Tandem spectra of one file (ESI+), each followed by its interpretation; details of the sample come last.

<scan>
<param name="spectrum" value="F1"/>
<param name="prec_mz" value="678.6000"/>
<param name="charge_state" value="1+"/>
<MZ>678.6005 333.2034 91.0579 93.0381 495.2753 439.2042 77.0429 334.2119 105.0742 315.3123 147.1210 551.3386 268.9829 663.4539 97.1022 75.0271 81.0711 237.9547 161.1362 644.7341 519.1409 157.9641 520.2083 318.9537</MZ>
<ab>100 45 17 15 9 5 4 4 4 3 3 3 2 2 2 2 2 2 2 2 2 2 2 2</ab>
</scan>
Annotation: The ion is C40H81NNaO5+. Another ion of the same compound would help confirm this. RT 7.1 min.

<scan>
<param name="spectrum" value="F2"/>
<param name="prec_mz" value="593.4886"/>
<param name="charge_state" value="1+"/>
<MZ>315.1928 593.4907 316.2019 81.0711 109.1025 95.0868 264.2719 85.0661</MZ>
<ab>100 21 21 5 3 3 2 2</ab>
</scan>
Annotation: Ranked ion formulas (unconfirmed): C35H65N2O5+ (58% of fragment height). RT 7.1 min.

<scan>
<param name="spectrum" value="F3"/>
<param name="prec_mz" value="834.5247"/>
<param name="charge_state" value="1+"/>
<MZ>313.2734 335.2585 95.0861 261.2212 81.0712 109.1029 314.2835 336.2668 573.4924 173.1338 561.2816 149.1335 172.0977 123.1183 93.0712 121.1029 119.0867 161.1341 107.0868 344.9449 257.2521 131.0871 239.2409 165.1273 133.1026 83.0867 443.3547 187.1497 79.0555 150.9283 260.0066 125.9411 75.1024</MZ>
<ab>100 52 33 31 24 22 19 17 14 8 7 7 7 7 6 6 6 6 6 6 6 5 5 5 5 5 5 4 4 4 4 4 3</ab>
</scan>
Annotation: Low-mass fragments fit 173.1338 C13H17+, 172.0977 C8H14NO3+, 149.1335 C11H17+, 119.0867 C9H11+, 107.0868 C8H11+, 95.0861 C7H11+. RT 7.1 min.

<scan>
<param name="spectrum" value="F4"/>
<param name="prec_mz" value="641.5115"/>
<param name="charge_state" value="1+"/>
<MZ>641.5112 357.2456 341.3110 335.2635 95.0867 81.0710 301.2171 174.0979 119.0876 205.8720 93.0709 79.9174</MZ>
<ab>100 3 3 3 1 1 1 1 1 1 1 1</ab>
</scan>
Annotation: The ion is C39H70NaO5+. Another ion of the same compound would help confirm this. RT 7.1 min.

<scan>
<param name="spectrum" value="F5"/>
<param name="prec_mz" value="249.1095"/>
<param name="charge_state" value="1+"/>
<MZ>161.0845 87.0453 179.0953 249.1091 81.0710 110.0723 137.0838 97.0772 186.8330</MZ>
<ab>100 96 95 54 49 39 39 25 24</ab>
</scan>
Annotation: Low-mass fragments fit 97.0772 C5H9N2+, 81.0710 C6H9+. RT 7.2 min.

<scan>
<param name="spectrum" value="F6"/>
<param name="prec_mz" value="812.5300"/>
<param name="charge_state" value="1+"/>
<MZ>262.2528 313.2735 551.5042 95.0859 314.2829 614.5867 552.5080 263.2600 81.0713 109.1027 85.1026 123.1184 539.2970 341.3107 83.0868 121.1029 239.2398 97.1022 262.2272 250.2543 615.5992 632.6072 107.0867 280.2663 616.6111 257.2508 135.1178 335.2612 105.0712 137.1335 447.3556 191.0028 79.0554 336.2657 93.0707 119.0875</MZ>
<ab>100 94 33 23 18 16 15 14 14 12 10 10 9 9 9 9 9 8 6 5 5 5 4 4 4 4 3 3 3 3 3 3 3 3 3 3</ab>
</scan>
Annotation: Low-mass fragments fit 97.1022 C7H13+, 95.0859 C7H11+. RT 7.2 min.

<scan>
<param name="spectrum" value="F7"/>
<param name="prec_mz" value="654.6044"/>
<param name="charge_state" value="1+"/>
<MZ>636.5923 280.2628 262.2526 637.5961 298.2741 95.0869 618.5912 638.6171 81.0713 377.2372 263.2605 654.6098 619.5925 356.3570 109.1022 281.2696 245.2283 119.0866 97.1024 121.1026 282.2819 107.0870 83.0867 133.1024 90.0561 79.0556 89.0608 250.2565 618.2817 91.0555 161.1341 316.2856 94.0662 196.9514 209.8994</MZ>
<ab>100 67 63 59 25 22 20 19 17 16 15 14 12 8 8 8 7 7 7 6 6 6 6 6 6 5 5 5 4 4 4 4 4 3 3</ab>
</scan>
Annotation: Low-mass fragments fit 133.1024 C10H13+, 121.1026 C9H13+, 119.0866 C9H11+, 109.1022 C8H13+, 97.1024 C7H13+, 90.0561 C3H8NO2+, 83.0867 C6H11+. RT 7.3 min.

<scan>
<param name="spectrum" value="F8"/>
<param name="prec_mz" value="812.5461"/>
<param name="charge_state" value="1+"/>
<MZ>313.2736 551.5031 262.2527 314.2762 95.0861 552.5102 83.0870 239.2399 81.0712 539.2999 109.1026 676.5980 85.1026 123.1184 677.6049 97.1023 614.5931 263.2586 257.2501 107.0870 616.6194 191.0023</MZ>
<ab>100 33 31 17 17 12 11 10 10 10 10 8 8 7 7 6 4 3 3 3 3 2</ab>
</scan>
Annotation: Low-mass fragments fit 97.1023 C7H13+, 95.0861 C7H11+. RT 7.3 min.

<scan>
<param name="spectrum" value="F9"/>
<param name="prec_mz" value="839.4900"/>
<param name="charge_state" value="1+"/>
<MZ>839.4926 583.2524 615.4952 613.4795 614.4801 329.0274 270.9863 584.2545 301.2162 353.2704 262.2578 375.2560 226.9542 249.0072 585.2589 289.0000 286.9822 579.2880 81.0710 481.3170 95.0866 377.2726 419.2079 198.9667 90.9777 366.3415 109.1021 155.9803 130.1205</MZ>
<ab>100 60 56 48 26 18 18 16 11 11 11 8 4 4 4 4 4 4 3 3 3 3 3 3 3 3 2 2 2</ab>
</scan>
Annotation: Low-mass fragments fit 95.0866 C7H11+, 81.0710 C6H9+. RT 7.3 min.

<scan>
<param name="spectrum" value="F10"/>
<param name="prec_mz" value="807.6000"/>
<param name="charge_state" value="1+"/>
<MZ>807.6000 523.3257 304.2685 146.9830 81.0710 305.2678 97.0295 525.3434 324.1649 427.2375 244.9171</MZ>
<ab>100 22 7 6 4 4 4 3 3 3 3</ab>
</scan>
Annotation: Low-mass fragments fit 97.0295 C5H5O2+, 81.0710 C6H9+. RT 7.4 min.

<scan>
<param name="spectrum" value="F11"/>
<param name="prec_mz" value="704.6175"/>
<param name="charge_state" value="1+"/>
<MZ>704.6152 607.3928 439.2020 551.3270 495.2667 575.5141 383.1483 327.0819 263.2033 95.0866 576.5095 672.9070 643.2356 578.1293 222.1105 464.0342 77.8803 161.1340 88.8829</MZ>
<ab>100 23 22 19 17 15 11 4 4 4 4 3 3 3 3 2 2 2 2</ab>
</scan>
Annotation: Low-mass fragments fit 161.1340 C12H17+, 95.0866 C7H11+. RT 7.5 min.

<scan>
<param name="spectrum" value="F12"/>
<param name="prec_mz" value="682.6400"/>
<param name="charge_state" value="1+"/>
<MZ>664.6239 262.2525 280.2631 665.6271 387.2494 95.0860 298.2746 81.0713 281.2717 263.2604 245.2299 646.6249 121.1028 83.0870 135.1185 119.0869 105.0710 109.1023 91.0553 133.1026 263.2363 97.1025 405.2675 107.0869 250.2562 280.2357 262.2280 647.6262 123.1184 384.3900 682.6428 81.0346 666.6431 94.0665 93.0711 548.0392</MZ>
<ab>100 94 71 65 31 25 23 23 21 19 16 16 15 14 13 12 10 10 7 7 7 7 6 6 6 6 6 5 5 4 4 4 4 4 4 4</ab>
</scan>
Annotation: Low-mass fragments fit 133.1026 C10H13+, 109.1023 C8H13+, 105.0710 C8H9+, 95.0860 C7H11+, 91.0553 C7H7+. RT 7.5 min.

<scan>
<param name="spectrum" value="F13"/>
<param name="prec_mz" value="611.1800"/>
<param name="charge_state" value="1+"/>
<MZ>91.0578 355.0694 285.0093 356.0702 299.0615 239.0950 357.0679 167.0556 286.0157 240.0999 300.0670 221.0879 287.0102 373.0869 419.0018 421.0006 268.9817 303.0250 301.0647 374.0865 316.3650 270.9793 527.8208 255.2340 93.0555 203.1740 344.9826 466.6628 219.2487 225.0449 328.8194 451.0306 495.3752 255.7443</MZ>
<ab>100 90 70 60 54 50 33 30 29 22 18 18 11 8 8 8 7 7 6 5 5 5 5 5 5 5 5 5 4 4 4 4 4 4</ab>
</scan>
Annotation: Reads as siloxane background ion. RT 7.6 min.

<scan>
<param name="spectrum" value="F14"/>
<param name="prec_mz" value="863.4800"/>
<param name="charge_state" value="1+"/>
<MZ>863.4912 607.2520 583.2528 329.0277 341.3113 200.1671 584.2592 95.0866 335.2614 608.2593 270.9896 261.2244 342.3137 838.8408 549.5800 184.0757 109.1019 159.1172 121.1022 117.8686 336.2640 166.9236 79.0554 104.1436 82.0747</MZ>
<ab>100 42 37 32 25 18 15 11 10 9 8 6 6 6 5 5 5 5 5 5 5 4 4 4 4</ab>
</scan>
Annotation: Low-mass fragments fit 159.1172 C12H15+, 121.1022 C9H13+, 109.1019 C8H13+, 95.0866 C7H11+, 79.0554 C6H7+. RT 7.7 min.

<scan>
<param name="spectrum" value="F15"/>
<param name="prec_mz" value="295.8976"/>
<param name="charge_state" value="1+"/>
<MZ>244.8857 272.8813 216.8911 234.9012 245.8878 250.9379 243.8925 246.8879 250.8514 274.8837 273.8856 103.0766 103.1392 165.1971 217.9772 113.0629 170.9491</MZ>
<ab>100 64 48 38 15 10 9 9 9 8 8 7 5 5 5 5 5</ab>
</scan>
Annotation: Reads as inorganic or metal-containing ion. RT 8.3 min.

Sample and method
Organism or sample type: Zea mays
Acquired on: Q-Exactive
Health: healthy
Method: Q-Exactive LC-MS/MS
Data set: 3D-Maize I
